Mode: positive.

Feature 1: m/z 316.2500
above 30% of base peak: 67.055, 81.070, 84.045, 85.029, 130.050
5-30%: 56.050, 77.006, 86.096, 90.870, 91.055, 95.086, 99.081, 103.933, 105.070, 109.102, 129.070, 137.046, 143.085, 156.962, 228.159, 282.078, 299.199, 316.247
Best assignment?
Tentative composition C17H34NO4+. RT 297 s.
Annotated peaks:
  316.247: C17H34NO4+ (precursor)
  228.159: C12H22NO3+ loss of C5H12O
  143.085: C11H11+ loss of C6H23NO4
  130.050: C5H8NO3+ loss of C12H26O
  129.070: C10H9+ loss of C7H25NO4
  109.102: C8H13+
  105.070: C8H9+
  99.081: C6H11O+
  95.086: C7H11+
  91.055: C7H7+
  86.096: C5H12N+
  85.029: C4H5O2+
  84.045: C4H6NO+
  81.070: C6H9+
  67.055: C5H7+
  56.050: C3H6N+

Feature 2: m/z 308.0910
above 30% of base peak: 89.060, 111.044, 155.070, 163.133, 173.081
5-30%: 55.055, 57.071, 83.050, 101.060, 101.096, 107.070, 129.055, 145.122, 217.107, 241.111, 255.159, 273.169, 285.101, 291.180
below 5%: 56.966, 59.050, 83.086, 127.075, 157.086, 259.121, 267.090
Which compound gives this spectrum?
Fragments with one fitting formula: 107.070 C4H11O3+, 89.060 C4H9O2+, 57.071 C4H9+, 55.055 C4H7+. Tentative formulas, best first: C10H18N3O6S+ 0.17. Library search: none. RT 295 s.

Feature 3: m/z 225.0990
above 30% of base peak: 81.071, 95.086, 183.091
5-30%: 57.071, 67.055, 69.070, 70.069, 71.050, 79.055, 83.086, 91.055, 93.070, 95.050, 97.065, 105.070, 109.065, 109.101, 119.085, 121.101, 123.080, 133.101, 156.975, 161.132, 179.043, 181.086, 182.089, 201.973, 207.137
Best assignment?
Fragments with one fitting formula: 121.101 C9H13+, 109.101 C8H13+, 105.070 C8H9+, 95.086 C7H11+, 93.070 C7H9+, 91.055 C7H7+, 83.086 C6H11+, 81.071 C6H9+, 79.055 C6H7+, 69.070 C5H9+, 67.055 C5H7+, 57.071 C4H9+. No formula scored well. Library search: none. RT 297 s.

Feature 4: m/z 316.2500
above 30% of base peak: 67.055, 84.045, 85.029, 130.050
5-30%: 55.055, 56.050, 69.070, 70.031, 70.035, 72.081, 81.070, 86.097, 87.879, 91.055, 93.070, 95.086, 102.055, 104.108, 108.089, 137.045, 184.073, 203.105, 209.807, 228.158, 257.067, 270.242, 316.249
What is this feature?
Tentative composition C17H34NO4+. RT 296 s.
Annotated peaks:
  316.249: C17H34NO4+ (precursor)
  270.242: C16H32NO2+ loss of CH2O2
  130.050: C5H8NO3+ loss of C12H26O
  104.108: C5H14NO+
  102.055: C4H8NO2+
  95.086: C7H11+
  93.070: C7H9+
  91.055: C7H7+
  86.097: C5H12N+
  85.029: C4H5O2+
  84.045: C4H6NO+
  81.070: C6H9+
  72.081: C4H10N+
  69.070: C5H9+
  67.055: C5H7+
  56.050: C3H6N+
  55.055: C4H7+

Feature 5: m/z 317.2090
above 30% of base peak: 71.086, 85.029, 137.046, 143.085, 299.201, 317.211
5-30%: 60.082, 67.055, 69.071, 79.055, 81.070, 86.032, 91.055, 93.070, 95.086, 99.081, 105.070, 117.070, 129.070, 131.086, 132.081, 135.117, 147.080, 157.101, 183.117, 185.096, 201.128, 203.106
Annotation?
C20H29O3+; most likely C20H28O3 as [M+H]+. No structure assigned. RT 299 s.
Annotated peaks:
  317.211: C20H29O3+ (precursor)
  299.201: C20H27O2+ loss of H2O
  203.106: C13H15O2+ loss of C7H14O
  201.128: C14H17O+ loss of C6H12O2
  185.096: C13H13O+ loss of C7H16O2
  183.117: C14H15+ loss of C6H14O3
  157.101: C12H13+ loss of C8H16O3
  147.080: C10H11O+ loss of C10H18O2
  143.085: C11H11+ loss of C9H18O3
  135.117: C10H15+ loss of C10H14O3
  131.086: C10H11+ loss of C10H18O3
  129.070: C10H9+ loss of C10H20O3
  117.070: C9H9+
  105.070: C8H9+
  99.081: C6H11O+
  95.086: C7H11+
  93.070: C7H9+
  91.055: C7H7+
  85.029: C4H5O2+
  81.070: C6H9+
  79.055: C6H7+
  71.086: C5H11+
  69.071: C5H9+
  67.055: C5H7+

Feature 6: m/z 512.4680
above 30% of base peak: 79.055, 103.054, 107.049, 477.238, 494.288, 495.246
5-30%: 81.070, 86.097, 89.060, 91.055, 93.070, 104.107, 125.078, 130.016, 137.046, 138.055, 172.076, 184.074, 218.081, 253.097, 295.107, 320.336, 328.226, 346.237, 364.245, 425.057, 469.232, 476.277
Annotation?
Tentative composition C31H62NO4+. The call may need more than this one scan. RT 299 s.

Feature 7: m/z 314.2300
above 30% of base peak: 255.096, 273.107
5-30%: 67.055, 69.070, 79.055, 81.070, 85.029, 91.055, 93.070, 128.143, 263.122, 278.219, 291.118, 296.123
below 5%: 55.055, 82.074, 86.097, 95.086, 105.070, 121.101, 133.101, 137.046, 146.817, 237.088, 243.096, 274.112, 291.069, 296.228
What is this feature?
Tentative composition C17H32NO4+. A better scan would help confirm this. RT 295 s.

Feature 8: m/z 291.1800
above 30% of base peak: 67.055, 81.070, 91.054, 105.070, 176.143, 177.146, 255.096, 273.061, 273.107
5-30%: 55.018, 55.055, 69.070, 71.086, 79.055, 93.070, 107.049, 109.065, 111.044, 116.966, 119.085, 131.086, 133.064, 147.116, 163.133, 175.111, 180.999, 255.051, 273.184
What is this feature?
C14H27O6+; most likely C14H26O6 as [M+H]+. No structure assigned. A better scan would help confirm this. RT 293 s.
Annotated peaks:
  175.111: C12H15O+ loss of C2H12O5
  163.133: C8H19O3+ loss of C6H8O3
  147.116: C11H15+ loss of C3H12O6
  133.064: C9H9O+ loss of C5H18O5
  131.086: C10H11+ loss of C4H16O6
  119.085: C9H11+ loss of C5H16O6
  111.044: C6H7O2+ loss of C8H20O4
  109.065: C7H9O+ loss of C7H18O5
  107.049: C7H7O+ loss of C7H20O5
  105.070: C8H9+ loss of C6H18O6
  93.070: C7H9+ loss of C7H18O6
  91.054: C7H7+
  81.070: C6H9+
  79.055: C6H7+
  71.086: C5H11+
  69.070: C5H9+
  67.055: C5H7+
  55.055: C4H7+
  55.018: C3H3O+

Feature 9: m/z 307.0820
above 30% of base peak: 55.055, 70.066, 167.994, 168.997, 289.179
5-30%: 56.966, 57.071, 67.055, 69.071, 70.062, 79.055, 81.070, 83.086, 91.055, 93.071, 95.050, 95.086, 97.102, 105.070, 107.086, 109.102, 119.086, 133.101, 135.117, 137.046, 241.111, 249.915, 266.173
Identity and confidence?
Tentative composition C16H11N4O3+. The call may need more than this one scan. RT 294 s.

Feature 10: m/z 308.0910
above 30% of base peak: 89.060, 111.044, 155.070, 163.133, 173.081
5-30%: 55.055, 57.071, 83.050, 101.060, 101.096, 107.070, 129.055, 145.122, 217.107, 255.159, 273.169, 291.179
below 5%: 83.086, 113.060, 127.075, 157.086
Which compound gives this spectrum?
Fragments with one fitting formula: 107.070 C4H11O3+, 89.060 C4H9O2+, 57.071 C4H9+, 55.055 C4H7+. Tentative formulas, best first: C10H18N3O6S+ 0.13. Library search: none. RT 297 s.

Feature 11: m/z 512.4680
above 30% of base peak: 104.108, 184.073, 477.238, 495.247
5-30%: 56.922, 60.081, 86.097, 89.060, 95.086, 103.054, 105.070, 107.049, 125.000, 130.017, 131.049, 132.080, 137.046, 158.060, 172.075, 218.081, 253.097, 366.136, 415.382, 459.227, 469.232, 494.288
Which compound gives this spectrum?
Fragments with one fitting formula: 105.070 C8H9+, 104.108 C5H14NO+, 103.054 C8H7+, 95.086 C7H11+, 89.060 C4H9O2+, 86.097 C5H12N+, 60.081 C3H10N+. No formula scored well. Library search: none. RT 298 s.

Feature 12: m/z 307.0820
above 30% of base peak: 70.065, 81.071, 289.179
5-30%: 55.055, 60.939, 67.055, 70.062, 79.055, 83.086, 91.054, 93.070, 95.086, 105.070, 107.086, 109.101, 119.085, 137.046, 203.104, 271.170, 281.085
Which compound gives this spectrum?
Tentative composition C16H11N4O3+. The call may need more than this one scan. RT 300 s.

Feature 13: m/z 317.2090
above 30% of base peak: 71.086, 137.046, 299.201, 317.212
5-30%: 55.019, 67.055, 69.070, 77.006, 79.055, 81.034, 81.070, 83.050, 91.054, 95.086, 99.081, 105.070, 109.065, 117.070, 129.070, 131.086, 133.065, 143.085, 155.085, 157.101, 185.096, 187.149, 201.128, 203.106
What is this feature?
Ion formula C20H29O3+; adduct and structure open. RT 297 s.
Annotated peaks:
  317.212: C20H29O3+ (precursor)
  299.201: C20H27O2+ loss of H2O
  203.106: C13H15O2+ loss of C7H14O
  201.128: C14H17O+ loss of C6H12O2
  187.149: C14H19+ loss of C6H10O3
  185.096: C13H13O+ loss of C7H16O2
  157.101: C12H13+ loss of C8H16O3
  155.085: C12H11+ loss of C8H18O3
  143.085: C11H11+ loss of C9H18O3
  133.065: C9H9O+ loss of C11H20O2
  131.086: C10H11+ loss of C10H18O3
  129.070: C10H9+ loss of C10H20O3
  117.070: C9H9+
  109.065: C7H9O+
  105.070: C8H9+
  99.081: C6H11O+
  95.086: C7H11+
  91.054: C7H7+
  83.050: C5H7O+
  81.070: C6H9+
  81.034: C5H5O+
  79.055: C6H7+
  71.086: C5H11+
  69.070: C5H9+
  67.055: C5H7+
  55.019: C3H3O+

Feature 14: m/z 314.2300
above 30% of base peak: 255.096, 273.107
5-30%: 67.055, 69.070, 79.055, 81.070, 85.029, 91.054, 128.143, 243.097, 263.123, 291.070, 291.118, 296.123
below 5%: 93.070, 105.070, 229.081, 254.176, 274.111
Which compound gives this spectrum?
Tentative composition C17H32NO4+. A better scan would help confirm this. Much of the strong signal is not assigned to this ion. RT 293 s.

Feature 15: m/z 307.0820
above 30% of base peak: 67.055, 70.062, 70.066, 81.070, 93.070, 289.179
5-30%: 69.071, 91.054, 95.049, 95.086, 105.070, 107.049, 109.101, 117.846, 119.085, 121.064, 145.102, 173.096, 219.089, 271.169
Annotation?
Fragments with one fitting formula: 145.102 C11H13+, 105.070 C8H9+, 95.086 C7H11+, 93.070 C7H9+, 91.054 C7H7+, 81.070 C6H9+, 70.066 C4H8N+, 69.071 C5H9+, 67.055 C5H7+. No formula scored well. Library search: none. RT 298 s.

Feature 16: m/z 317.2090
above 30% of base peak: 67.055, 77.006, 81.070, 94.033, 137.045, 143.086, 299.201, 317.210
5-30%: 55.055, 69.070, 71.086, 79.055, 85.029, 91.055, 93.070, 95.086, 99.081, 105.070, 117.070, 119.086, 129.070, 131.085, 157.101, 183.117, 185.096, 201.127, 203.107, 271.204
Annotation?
Tentative composition C20H29O3+. RT 296 s.
Annotated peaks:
  317.210: C20H29O3+ (precursor)
  299.201: C20H27O2+ loss of H2O
  271.204: C19H27O+ loss of CH2O2
  203.107: C13H15O2+ loss of C7H14O
  201.127: C14H17O+ loss of C6H12O2
  185.096: C13H13O+ loss of C7H16O2
  183.117: C14H15+ loss of C6H14O3
  157.101: C12H13+ loss of C8H16O3
  143.086: C11H11+ loss of C9H18O3
  131.085: C10H11+ loss of C10H18O3
  129.070: C10H9+ loss of C10H20O3
  119.086: C9H11+ loss of C11H18O3
  117.070: C9H9+
  105.070: C8H9+
  99.081: C6H11O+
  95.086: C7H11+
  93.070: C7H9+
  91.055: C7H7+
  85.029: C4H5O2+
  81.070: C6H9+
  79.055: C6H7+
  71.086: C5H11+
  69.070: C5H9+
  67.055: C5H7+
  55.055: C4H7+

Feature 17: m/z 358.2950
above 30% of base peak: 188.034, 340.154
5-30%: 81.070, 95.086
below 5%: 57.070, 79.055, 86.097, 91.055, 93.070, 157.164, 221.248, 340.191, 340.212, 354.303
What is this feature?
Tentative composition C20H40NO4+. A better scan would help confirm this. RT 293 s.

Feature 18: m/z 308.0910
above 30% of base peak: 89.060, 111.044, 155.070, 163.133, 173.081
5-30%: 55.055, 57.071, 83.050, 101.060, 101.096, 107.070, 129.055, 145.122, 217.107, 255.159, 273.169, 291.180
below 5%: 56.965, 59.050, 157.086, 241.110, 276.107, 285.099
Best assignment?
Fragments with one fitting formula: 107.070 C4H11O3+, 89.060 C4H9O2+, 57.071 C4H9+, 55.055 C4H7+. Tentative formulas, best first: C10H18N3O6S+ 0.16. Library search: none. RT 298 s.

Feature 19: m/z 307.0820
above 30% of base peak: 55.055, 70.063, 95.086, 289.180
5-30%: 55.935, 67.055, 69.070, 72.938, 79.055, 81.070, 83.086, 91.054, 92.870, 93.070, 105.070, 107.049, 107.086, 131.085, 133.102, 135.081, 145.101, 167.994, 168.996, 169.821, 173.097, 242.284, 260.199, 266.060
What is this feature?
Tentative composition C16H11N4O3+. The call may need more than this one scan. RT 295 s.

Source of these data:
Organism: Papio
Instrument: Q Exactive
Study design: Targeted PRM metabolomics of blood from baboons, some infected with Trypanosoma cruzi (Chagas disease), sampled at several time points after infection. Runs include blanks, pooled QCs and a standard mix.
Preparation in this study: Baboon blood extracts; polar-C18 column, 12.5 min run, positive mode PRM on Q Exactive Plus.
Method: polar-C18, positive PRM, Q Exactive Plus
Material: blood
Study: Massive UTEP BB Pos PRM 04192019
Accession: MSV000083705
